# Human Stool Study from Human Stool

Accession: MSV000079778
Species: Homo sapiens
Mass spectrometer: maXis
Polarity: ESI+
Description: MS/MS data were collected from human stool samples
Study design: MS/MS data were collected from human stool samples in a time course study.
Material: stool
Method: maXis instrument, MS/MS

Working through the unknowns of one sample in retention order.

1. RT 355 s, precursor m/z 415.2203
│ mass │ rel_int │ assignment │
│ 121.040 │ 13 │ C6H5N2O+ │
│ 133.964 │ 5 │  │
│ 136.059 │ 11 │ C4H10NO4+ │
│ 137.059 │ 100 │ C8H9O2+ │
│ 138.060 │ 13 │  │
│ 139.049 │ 63 │ C6H7N2O2+ │
│ 140.051 │ 10 │  │
│ 159.101 │ 6 │ C8H15O3+ │
│ 173.127 │ 6 │ C8H17N2O2+ │
│ 184.068 │ 6 │  │
│ 255.001 │ 6 │  │
│ 286.134 │ 9 │  │
│ 292.129 │ 6 │  │
│ 313.116 │ 6 │ C17H17N2O4+ │
│ 325.139 │ 5 │  │
│ 331.222 │ 6 │  │
│ 347.022 │ 6 │  │
│ 415.222 │ 19 │ C23H31N2O5+ (precursor) │
-> Ion formula probably C23H31N2O5+. This scan alone may not settle the call.

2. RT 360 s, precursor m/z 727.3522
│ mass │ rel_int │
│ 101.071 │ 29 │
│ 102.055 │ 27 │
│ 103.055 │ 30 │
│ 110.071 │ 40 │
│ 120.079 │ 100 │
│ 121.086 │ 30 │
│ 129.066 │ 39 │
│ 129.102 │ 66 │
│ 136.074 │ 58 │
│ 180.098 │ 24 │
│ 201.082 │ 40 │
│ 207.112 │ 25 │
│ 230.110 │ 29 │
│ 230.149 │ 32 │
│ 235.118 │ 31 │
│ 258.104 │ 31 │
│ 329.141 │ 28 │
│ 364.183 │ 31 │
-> Fragments with one fitting formula: 102.055 C4H8NO2+, 101.071 C4H9N2O+. No confident formula. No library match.

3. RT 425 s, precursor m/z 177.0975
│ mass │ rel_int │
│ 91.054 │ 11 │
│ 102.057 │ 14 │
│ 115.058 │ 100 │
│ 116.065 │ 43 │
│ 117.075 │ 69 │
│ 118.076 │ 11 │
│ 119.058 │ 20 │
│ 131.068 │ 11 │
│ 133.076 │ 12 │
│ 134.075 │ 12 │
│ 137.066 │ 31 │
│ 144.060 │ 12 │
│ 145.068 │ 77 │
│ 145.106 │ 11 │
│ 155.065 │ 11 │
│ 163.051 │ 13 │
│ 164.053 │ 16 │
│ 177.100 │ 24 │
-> Precursor loses C2H4O2 to 117.075. No confident formula. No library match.

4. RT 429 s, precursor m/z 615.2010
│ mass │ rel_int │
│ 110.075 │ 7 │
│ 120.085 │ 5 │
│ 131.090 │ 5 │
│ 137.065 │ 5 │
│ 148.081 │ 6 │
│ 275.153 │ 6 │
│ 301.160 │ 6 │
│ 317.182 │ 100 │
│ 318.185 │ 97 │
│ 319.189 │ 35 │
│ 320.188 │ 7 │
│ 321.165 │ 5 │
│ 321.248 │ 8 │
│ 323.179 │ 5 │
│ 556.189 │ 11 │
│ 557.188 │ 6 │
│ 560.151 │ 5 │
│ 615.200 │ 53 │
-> No confident formula. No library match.

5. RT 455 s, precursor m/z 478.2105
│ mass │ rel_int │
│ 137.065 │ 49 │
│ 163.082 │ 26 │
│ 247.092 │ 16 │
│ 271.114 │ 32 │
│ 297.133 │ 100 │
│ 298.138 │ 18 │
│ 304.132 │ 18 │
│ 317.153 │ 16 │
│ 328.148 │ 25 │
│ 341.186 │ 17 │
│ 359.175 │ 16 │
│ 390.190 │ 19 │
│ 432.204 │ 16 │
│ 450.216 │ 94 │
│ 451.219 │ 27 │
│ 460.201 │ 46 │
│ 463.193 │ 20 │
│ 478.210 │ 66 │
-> Precursor loses H2O to 460.201, CO to 450.216, CH2O2 to 432.204. No confident formula. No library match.

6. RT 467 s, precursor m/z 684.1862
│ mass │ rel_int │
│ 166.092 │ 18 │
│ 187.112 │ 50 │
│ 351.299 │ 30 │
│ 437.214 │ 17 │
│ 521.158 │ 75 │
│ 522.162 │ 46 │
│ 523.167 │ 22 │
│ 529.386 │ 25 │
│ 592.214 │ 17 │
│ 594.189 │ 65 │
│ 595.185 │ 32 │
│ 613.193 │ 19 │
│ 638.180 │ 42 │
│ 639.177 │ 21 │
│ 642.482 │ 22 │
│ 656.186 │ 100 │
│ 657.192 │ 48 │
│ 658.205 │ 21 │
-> Precursor loses CH2O2 to 638.180. No confident formula. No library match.

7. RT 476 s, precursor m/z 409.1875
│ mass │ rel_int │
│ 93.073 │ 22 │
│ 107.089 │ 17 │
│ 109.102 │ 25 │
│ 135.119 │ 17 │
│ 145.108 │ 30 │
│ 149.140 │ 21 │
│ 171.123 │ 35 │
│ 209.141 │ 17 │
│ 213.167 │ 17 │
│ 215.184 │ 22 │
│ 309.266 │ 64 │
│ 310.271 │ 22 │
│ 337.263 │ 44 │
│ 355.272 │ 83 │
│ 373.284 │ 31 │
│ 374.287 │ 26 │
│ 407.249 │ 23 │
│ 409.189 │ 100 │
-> Fragments with one fitting formula: 149.140 C5H17N4O+. No confident formula. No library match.

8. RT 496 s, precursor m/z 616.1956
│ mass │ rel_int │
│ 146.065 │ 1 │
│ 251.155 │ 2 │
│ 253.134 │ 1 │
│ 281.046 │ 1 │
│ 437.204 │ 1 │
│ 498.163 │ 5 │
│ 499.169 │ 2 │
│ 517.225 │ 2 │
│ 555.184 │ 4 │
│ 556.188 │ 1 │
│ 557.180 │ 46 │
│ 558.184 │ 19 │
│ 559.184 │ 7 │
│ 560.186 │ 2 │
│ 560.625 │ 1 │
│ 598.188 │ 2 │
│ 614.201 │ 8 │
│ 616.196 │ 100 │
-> Formula candidates: C29H34N3O10S+ (81% of fragment height). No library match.
